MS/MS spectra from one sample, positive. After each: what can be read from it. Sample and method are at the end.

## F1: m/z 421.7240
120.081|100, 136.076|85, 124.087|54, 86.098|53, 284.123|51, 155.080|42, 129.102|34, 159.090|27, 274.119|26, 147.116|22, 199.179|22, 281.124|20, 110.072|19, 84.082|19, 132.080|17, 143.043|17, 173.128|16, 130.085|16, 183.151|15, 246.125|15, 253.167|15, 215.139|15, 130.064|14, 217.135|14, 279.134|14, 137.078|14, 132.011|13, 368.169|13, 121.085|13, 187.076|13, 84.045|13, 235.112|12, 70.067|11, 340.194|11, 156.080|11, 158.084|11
By mass alone: 156.080 C11H10N+, 132.080 C9H10N+, 130.064 C9H8N+. Elutes at 3.1 min.

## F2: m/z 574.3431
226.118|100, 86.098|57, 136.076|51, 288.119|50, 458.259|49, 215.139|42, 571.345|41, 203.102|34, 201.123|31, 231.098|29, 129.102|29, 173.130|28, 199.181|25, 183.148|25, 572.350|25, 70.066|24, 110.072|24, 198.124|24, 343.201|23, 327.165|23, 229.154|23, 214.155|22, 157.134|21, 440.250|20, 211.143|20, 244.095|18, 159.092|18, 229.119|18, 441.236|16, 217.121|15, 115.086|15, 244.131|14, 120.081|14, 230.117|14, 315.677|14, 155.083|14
Likely formula C26H47N5O9 ([M+H]+, ion C26H48N5O9+). This scan alone may not settle the call. Confidence 0.89. Elutes at 3.1 min.
Peak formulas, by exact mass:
  m/z 110.072 C5H8N3+
  m/z 115.086 C5H11N2O+
  m/z 157.134 C8H17N2O+
  m/z 159.092 C10H11N2+
  m/z 183.148 C10H19N2O+
  m/z 198.124 C9H16N3O2+
  m/z 201.123 C9H17N2O3+
  m/z 203.102 C8H15N2O4+
  m/z 211.143 C11H19N2O2+
  m/z 214.155 C10H20N3O2+
  m/z 215.139 C10H19N2O3+
  m/z 217.121 C14H17O2+
  m/z 226.118 C10H16N3O3+
  m/z 229.154 C11H21N2O3+
  m/z 230.117 C14H16NO2+
  m/z 231.098 C9H15N2O5+
  m/z 244.095 C12H12N4O2+•
  m/z 288.119 C11H18N3O6+
  m/z 440.250 C20H34N5O6+
  m/z 458.259 C20H36N5O7+

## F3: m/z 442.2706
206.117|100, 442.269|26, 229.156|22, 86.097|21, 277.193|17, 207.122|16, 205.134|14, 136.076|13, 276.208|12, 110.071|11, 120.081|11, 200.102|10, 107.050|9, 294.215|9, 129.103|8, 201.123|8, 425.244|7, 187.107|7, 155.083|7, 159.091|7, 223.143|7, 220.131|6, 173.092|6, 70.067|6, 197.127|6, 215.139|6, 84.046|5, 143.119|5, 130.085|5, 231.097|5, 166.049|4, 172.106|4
Likely formula C25H35N3O4 ([M+H]+, ion C25H36N3O4+). Confidence 0.80. Elutes at 3.1 min.
Candidates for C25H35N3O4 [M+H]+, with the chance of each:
  NCCCCN(CCCNC(=O)CCc1ccc(O)cc1)C(=O)CCc1ccc(O)cc1 (in silico), p=13%
  O=C(CCc1ccc(O)cc1)NCCCCNCCCNC(=O)CCc1ccc(O)cc1 (in silico), p=5%
  not listed, p=82%
Peak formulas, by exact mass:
  m/z 107.050 C7H7O+
  m/z 110.071 C5H8N3+
  m/z 143.119 C7H15N2O+
  m/z 159.091 C10H11N2+
  m/z 166.049 C8H8NO3+
  m/z 173.092 C7H13N2O3+
  m/z 187.107 C8H15N2O3+
  m/z 200.102 C8H14N3O3+
  m/z 201.123 C9H17N2O3+
  m/z 205.134 C12H17N2O+
  m/z 206.117 C12H16NO2+
  m/z 215.139 C10H19N2O3+
  m/z 425.244 C25H33N2O4+ loss of NH3
  m/z 442.269 precursor

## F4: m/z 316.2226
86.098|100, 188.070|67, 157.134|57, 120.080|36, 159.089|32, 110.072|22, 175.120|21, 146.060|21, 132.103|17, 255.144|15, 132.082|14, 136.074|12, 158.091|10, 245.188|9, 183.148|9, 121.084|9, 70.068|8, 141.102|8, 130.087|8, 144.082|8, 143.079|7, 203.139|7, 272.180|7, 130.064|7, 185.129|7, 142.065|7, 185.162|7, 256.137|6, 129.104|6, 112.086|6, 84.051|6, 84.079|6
Tentative composition C15H30N3O4+. This scan alone may not settle the call. Elutes at 3.1 min.

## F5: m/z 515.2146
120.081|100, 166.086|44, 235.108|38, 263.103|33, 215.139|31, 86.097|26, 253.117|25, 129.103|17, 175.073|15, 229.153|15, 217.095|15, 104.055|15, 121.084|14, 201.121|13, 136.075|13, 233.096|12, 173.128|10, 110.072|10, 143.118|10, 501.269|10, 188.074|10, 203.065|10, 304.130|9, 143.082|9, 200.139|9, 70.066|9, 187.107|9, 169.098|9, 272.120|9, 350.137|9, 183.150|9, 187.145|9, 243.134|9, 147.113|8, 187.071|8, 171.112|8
By mass alone: 171.112 C8H15N2O2+, 147.113 C6H15N2O2+, 143.118 C7H15N2O+, 110.072 C5H8N3+. Elutes at 3.1 min.

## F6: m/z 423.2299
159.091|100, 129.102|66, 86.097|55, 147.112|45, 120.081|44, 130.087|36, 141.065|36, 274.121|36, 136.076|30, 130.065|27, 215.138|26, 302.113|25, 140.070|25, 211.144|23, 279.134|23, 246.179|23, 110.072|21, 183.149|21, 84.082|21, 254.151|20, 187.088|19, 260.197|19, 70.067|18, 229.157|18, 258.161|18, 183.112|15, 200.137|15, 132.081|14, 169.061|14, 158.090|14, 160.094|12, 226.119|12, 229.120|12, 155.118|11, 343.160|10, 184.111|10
By mass alone: 169.061 C7H9N2O3+, 159.091 C10H11N2+, 155.118 C8H15N2O+, 147.112 C6H15N2O2+, 141.065 C6H9N2O2+, 132.081 C9H10N+, 130.087 C6H12NO2+, 130.065 C9H8N+. Often a marker: 159.091 (tryptophan immonium), 130.065 (indole methylene); isomers are possible. Elutes at 3.1 min.

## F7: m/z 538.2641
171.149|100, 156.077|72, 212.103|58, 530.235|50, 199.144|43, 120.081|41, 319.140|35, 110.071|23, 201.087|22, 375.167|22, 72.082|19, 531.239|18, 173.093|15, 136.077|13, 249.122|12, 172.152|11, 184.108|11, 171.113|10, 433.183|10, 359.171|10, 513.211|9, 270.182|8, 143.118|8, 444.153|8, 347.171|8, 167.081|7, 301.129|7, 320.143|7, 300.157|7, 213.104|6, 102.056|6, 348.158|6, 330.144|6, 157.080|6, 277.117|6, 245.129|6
By mass alone: 171.149 C9H19N2O+, 171.113 C8H15N2O2+, 167.081 C8H11N2O2+, 156.077 C6H10N3O2+, 143.118 C7H15N2O+, 110.071 C5H8N3+. Often a marker: 110.071 (histidine immonium); isomers are possible. Elutes at 3.2 min.

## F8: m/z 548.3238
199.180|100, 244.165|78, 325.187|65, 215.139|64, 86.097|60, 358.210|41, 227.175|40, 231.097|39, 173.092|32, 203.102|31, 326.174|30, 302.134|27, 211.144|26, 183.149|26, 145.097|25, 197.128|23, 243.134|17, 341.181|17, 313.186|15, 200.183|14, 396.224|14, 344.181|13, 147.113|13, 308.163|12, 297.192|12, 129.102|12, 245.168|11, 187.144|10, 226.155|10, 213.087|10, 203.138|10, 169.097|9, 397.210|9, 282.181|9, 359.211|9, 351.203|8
By mass alone: 173.092 C7H13N2O3+, 169.097 C8H13N2O2+, 147.113 C6H15N2O2+, 145.097 C6H13N2O2+. Elutes at 3.2 min.

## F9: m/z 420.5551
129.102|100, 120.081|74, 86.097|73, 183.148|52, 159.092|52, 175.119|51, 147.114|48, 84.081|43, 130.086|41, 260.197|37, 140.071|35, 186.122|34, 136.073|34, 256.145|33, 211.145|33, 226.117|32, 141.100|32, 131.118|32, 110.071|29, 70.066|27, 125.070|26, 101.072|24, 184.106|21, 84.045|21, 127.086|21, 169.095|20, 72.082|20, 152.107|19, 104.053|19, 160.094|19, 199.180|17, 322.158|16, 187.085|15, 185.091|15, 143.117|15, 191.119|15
By mass alone: 159.092 C10H11N2+, 152.107 C9H14NO+, 140.071 C7H10NO2+, 131.118 C6H15N2O+, 130.086 C6H12NO2+, 127.086 C6H11N2O+, 110.071 C5H8N3+, 84.081 C5H10N+. Often a marker: 159.092 (tryptophan immonium), 110.071 (histidine immonium), 84.081 (lysine or pipecolate immonium); isomers are possible. Elutes at 3.2 min.

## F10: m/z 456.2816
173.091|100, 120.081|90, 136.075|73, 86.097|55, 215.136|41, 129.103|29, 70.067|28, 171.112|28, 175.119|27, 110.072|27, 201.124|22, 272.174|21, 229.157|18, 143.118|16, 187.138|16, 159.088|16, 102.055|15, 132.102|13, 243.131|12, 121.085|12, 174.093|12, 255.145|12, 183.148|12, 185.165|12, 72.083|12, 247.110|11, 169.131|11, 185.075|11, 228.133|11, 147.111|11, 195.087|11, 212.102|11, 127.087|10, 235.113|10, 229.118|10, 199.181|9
Likely formula C21H37N5O6 ([M+H]+, ion C21H38N5O6+). This scan alone may not settle the call. Confidence 0.92. Elutes at 3.2 min.
Peak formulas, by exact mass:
  m/z 86.097 C5H12N+
  m/z 102.055 C4H8NO2+
  m/z 110.072 C5H8N3+
  m/z 127.087 C6H11N2O+
  m/z 132.102 C6H14NO2+
  m/z 143.118 C7H15N2O+
  m/z 159.088 C5H11N4O2+
  m/z 171.112 C8H15N2O2+
  m/z 175.119 C6H15N4O2+
  m/z 185.165 C10H21N2O+
  m/z 199.181 C11H23N2O+
  m/z 201.124 C9H17N2O3+
  m/z 212.102 C9H14N3O3+
  m/z 228.133 C10H18N3O3+
  m/z 229.118 C10H17N2O4+
  m/z 229.157 C14H19N3+•
  m/z 247.110 C16H13N3+•
  m/z 255.145 C11H19N4O3+

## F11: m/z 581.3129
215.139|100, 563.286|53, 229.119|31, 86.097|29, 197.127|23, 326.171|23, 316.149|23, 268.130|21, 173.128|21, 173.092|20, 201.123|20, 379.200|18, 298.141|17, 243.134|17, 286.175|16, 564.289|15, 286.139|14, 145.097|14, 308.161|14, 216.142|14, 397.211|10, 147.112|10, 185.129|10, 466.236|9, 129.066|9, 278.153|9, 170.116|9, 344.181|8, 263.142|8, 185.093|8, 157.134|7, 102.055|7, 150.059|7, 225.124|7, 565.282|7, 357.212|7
By mass alone: 173.128 C8H17N2O2+, 173.092 C7H13N2O3+, 145.097 C6H13N2O2+, 129.066 C5H9N2O2+, 102.055 C4H8NO2+. Elutes at 3.2 min.

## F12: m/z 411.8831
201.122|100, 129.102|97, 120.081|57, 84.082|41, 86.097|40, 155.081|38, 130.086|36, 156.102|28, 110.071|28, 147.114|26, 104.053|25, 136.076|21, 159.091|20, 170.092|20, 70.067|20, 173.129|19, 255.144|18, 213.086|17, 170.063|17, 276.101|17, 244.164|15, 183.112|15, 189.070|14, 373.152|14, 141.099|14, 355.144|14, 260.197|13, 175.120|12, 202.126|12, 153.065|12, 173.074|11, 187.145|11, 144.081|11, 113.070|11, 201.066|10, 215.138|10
By mass alone: 170.092 C7H12N3O2+, 159.091 C10H11N2+, 156.102 C8H14NO2+, 130.086 C6H12NO2+, 110.071 C5H8N3+, 86.097 C5H12N+. Often a marker: 159.091 (tryptophan immonium), 110.071 (histidine immonium), 86.097 (leucine or isoleucine immonium); isomers are possible. Elutes at 3.2 min.

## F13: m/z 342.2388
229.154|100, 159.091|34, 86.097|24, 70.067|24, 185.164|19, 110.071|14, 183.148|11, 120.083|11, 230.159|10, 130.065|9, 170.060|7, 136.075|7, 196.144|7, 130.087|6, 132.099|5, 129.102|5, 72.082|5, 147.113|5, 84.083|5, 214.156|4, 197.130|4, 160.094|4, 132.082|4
Likely formula C17H31N3O4 ([M+H]+, ion C17H32N3O4+). This scan alone may not settle the call. Confidence 0.92. Elutes at 3.2 min.
Peak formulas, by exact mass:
  m/z 86.097 C5H12N+
  m/z 110.071 C5H8N3+
  m/z 130.065 C9H8N+
  m/z 130.087 C6H12NO2+
  m/z 147.113 C6H15N2O2+
  m/z 159.091 C10H11N2+
  m/z 170.060 C11H8NO+
  m/z 183.148 C10H19N2O+
  m/z 185.164 C10H21N2O+
  m/z 196.144 C10H18N3O+
  m/z 229.154 C11H21N2O3+

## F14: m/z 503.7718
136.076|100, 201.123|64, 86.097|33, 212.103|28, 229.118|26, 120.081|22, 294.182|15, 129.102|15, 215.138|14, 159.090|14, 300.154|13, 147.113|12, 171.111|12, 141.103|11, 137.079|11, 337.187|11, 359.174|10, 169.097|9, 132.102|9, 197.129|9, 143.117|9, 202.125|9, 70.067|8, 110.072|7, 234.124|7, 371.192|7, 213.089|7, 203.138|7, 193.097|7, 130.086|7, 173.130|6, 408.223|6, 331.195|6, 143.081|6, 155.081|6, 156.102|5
By mass alone: 169.097 C8H13N2O2+, 155.081 C7H11N2O2+, 143.081 C6H11N2O2+, 132.102 C6H14NO2+, 130.086 C6H12NO2+. Elutes at 3.2 min.

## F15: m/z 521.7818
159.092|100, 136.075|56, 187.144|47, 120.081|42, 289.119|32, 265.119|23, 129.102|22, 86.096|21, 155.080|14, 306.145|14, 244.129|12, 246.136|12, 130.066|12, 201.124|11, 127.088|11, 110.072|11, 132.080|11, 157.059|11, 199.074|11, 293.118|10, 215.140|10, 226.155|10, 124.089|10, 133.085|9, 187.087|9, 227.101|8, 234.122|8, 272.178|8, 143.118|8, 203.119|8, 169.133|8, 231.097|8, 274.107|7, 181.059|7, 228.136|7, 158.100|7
By mass alone: 169.133 C9H17N2O+, 159.092 C10H11N2+, 143.118 C7H15N2O+, 132.080 C9H10N+, 86.096 C5H12N+. Often a marker: 159.092 (tryptophan immonium), 86.096 (leucine or isoleucine immonium); isomers are possible. Elutes at 3.2 min.

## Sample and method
Sample origin: Mus musculus
Mass spectrometer: impact
Preparation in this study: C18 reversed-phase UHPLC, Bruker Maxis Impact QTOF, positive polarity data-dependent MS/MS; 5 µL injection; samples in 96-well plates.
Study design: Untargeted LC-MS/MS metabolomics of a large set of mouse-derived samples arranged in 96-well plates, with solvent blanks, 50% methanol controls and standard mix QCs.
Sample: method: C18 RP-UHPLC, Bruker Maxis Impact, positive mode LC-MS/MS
Keywords: GNPS, Metabolomics, mus musculus
